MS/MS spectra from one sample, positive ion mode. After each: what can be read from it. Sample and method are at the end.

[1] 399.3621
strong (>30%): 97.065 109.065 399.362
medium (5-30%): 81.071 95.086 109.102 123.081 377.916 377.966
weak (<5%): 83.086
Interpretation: Tentatively campest-4-en-3-one, CC(C)C(C)CCC(C)C1CCC2C3CCC4=CC(=O)CCC4(C)C3CCC12C (C28H46O, [M+H]+). Class: Steroids and steroid derivatives. Retention time: 7.9 min.
Peaks: m/z 399.362 C28H47O+ (precursor); m/z 123.081 C8H11O+; m/z 109.102 C8H13+; m/z 109.065 C7H9O+; m/z 97.065 C6H9O+; m/z 95.086 C7H11+; m/z 83.086 C6H11+; m/z 81.071 C6H9+
Possible structures for C28H46O [M+H]+ (probability): campest-4-en-3-one, CC(C)C(C)CCC(C)C1CCC2C3CCC4=CC(=O)CCC4(C)C3CCC12C 0.68; CCC(C)CCCC(C)C1CCC2C3CCC4=CC(=O)CCC4(C)C3CCC12C 0.03; other 0.29

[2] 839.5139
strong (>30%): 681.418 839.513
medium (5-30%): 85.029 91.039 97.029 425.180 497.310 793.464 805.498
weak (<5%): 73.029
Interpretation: By mass alone: 97.029 C5H5O2+, 91.039 C3H7O3+, 85.029 C4H5O2+. Retention time: 6.4 min.

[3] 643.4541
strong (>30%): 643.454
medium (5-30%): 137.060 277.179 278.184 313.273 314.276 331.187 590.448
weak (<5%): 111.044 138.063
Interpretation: The ion is C37H64NaO7+. Another ion of the same compound would help confirm this. Retention time: 7.0 min.

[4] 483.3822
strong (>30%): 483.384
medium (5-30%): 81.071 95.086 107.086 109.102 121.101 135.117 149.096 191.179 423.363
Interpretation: The ion is C32H51O3+. A better scan would help confirm this. Retention time: 7.3 min.
Peaks: m/z 483.384 C32H51O3+ (precursor); m/z 423.363 C30H47O+; m/z 191.179 C14H23+; m/z 149.096 C10H13O+; m/z 135.117 C10H15+; m/z 109.102 C8H13+; m/z 107.086 C8H11+; m/z 95.086 C7H11+; m/z 81.071 C6H9+

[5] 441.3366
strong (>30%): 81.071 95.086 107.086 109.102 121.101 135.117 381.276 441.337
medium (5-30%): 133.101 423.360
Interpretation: The ion is C29H45O3+. Retention time: 6.2 min.
Peaks: m/z 441.337 C29H45O3+ (precursor); m/z 135.117 C10H15+; m/z 109.102 C8H13+; m/z 107.086 C8H11+; m/z 95.086 C7H11+; m/z 81.071 C6H9+
Possible structures for C29H44O3 [M+H]+ (probability): CC(C)C1=C2C3CCC4C(C)(CCC5C(C)(C)C(O)CCC54C)C3CCC2(C=O)CC1=O 0.07; CC(=O)OC1CCC2(C)C(CCC3(C)C2CCC2C4=CC(=O)CC4(C)CCC23C)C1(C)C 0.05; Akebonic Acid, C=C1CCC2(C(=O)O)CCC3(C)C(=CCC4C5(C)CCC(O)C(C)(C)C5CCC43C)C2C1 0.04; CC1=CCC(C(=O)O)C2CCC3(C)C(=CCC4C5(C)CCC(O)C(C)(C)C5CCC43C)C12 0.03; Pfaffic acid, CC12CCC3(C(=O)O)C(C1)C1=CCC4C5(C)CCC(O)C(C)(C)C5CCC4(C)C1(C)CC23 0.03; other 0.78

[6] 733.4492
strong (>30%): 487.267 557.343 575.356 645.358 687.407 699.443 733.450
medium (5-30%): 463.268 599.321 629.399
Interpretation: Unassigned. Retention time: 5.7 min.

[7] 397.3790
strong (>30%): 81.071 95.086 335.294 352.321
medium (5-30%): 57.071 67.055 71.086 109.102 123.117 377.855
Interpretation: Best ion formula, uncertain: C24H49N2O2+. A better scan would help confirm this. Retention time: 5.6 min.
Peaks: m/z 352.321 C22H42NO2+; m/z 123.117 C9H15+; m/z 109.102 C8H13+; m/z 95.086 C7H11+; m/z 81.071 C6H9+; m/z 71.086 C5H11+; m/z 67.055 C5H7+; m/z 57.071 C4H9+

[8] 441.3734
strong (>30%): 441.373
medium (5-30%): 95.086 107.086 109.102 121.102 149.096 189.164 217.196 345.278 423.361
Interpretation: C30H49O2+; most likely C30H48O2 as [M+H]+. No structure assigned. Class: Prenol lipids. Retention time: 6.9 min.
Peaks: m/z 441.373 C30H49O2+ (precursor); m/z 217.196 C16H25+; m/z 189.164 C14H21+; m/z 149.096 C10H13O+; m/z 109.102 C8H13+; m/z 107.086 C8H11+; m/z 95.086 C7H11+
Possible structures for C30H48O2 [M+H]+ (probability): allobetulone, CC1(C)CCC23CCC4(C)C(CCC5C6(C)CCC(=O)C(C)(C)C6CCC54C)C2C1OC3 0.08; Canophyllal, CC1C(=O)CCC2C1(C)CCC1C2(C)CCC2(C)C3CC(C)(C)CCC3(C=O)CCC12C 0.06; other 0.86

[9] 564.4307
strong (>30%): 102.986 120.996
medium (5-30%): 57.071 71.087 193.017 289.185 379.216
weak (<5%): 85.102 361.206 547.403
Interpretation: Tentatively Propanoic acid, 3,3'-sulfonylbis-, didodecyl ester, CCCCCCCCCCCCOC(=O)CCS(=O)(=O)CCC(=O)OCCCCCCCCCCCC or a related isomer (C30H58O6S, [M+NH4]+). Retention time: 7.6 min.
Peaks: m/z 379.216 C18H35O6S+; m/z 289.185 C15H29O3S+; m/z 193.017 C6H9O5S+; m/z 120.996 C3H5O3S+; m/z 102.986 C3H3O2S+; m/z 85.102 C6H13+; m/z 71.087 C5H11+; m/z 57.071 C4H9+
Possible structures for C30H58O6S [M+NH4]+ (probability): Propanoic acid, 3,3'-sulfonylbis-, didodecyl ester, CCCCCCCCCCCCOC(=O)CCS(=O)(=O)CCC(=O)OCCCCCCCCCCCC 0.50; CC(C)CCCCCCCCCOC(=O)CCS(=O)(=O)CCC(=O)OCCCCCCCCCC(C)C (in silico) 0.04; other 0.46

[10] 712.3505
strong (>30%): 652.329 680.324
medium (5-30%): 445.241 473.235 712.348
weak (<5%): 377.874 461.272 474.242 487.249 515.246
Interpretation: Losses from the precursor: CH4O to 680.324, C2H4O2 to 652.329. Retention time: 6.0 min.

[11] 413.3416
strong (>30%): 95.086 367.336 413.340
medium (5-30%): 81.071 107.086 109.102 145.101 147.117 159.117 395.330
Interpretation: By mass alone: 159.117 C12H15+, 147.117 C11H15+, 145.101 C11H13+, 109.102 C8H13+, 107.086 C8H11+, 95.086 C7H11+, 81.071 C6H9+. Retention time: 6.7 min.

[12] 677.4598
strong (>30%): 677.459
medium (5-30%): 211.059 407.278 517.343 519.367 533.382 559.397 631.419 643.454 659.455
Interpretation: Tentative formulas, best first: C37H66NaO9+ (90% of fragment height). Losses from the precursor: C2H6O to 631.419. Retention time: 7.0 min.

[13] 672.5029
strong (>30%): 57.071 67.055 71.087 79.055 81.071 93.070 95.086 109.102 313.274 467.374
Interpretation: Best ion formula, uncertain: C37H70NO9+. Retention time: 6.7 min.
Peaks: m/z 467.374 C28H51O5+; m/z 313.274 C19H37O3+; m/z 109.102 C8H13+; m/z 95.086 C7H11+; m/z 93.070 C7H9+; m/z 81.071 C6H9+; m/z 79.055 C6H7+; m/z 71.087 C5H11+; m/z 67.055 C5H7+; m/z 57.071 C4H9+

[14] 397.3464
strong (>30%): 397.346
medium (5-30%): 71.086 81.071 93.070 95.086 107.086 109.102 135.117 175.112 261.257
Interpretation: C28H45O+; most likely C28H44O as [M+H]+. No structure assigned. Retention time: 7.7 min.
Peaks: m/z 397.346 C28H45O+ (precursor); m/z 175.112 C12H15O+; m/z 135.117 C10H15+; m/z 109.102 C8H13+; m/z 107.086 C8H11+; m/z 95.086 C7H11+; m/z 93.070 C7H9+; m/z 81.071 C6H9+; m/z 71.086 C5H11+
Possible structures for C28H44O [M+H]+ (probability): campesta-3,5-dien-7-one, CC(C)C(C)CCC(C)C1CCC2C3C(=O)C=C4C=CCCC4(C)C3CCC12C 0.10; other 0.90

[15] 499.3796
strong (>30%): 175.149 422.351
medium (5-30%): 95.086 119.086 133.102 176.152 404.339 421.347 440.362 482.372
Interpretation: The ion is C32H51O4+. A better scan would help confirm this. Retention time: 6.8 min.

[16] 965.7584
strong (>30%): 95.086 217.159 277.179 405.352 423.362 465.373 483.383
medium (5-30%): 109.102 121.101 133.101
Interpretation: Best ion formula, uncertain: C64H101O6+. Class: Prenol lipids. Another ion of the same compound would help confirm this. Retention time: 7.3 min.
Peaks: m/z 483.383 C32H51O3+; m/z 465.373 C32H49O2+; m/z 423.362 C30H47O+; m/z 405.352 C30H45+; m/z 217.159 C15H21O+; m/z 109.102 C8H13+; m/z 95.086 C7H11+

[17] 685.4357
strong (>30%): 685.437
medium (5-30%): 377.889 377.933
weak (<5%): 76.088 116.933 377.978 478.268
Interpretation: Best ion formula, uncertain: C42H63NaO4P+. Another ion of the same compound would help confirm this. Retention time: 8.2 min.

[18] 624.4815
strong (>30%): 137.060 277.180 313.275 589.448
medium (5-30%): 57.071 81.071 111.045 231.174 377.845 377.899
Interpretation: Tentative formulas, best first: C36H66NO7+ (91% of fragment height). Losses from the precursor: H2O + NH3 to 589.448. By mass alone: 111.045 C6H7O2+, 81.071 C6H9+, 57.071 C4H9+. Retention time: 7.4 min.

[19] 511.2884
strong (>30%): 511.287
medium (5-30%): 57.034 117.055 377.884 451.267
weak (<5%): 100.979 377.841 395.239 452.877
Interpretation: Tentative formulas, best first: C31H43O4S+ (66% of fragment height). Losses from the precursor: C2H4O2 to 451.267. By mass alone: 117.055 C5H9O3+, 57.034 C3H5O+. Retention time: 5.9 min.

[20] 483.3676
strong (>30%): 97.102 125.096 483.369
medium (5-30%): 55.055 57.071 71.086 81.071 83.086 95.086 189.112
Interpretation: Best ion formula, uncertain: C28H51O6+. Another ion of the same compound would help confirm this. Retention time: 6.5 min.
Peaks: m/z 483.369 C28H51O6+ (precursor); m/z 189.112 C9H17O4+; m/z 125.096 C8H13O+; m/z 97.102 C7H13+; m/z 95.086 C7H11+; m/z 83.086 C6H11+; m/z 81.071 C6H9+; m/z 71.086 C5H11+; m/z 57.071 C4H9+; m/z 55.055 C4H7+

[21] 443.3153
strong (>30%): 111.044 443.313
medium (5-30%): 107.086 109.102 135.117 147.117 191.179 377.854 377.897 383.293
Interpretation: By mass alone: 147.117 C11H15+, 135.117 C10H15+, 111.044 C6H7O2+, 109.102 C8H13+, 107.086 C8H11+. Retention time: 5.8 min.

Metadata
Organism or sample type: Marsdenia verrucosa
Instrument: Q Exactive
Method: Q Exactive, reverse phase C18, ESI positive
Material: leaves
Extract: ethyl acetate (100%)
Dataset: sdiv ecometabolomics toydataset
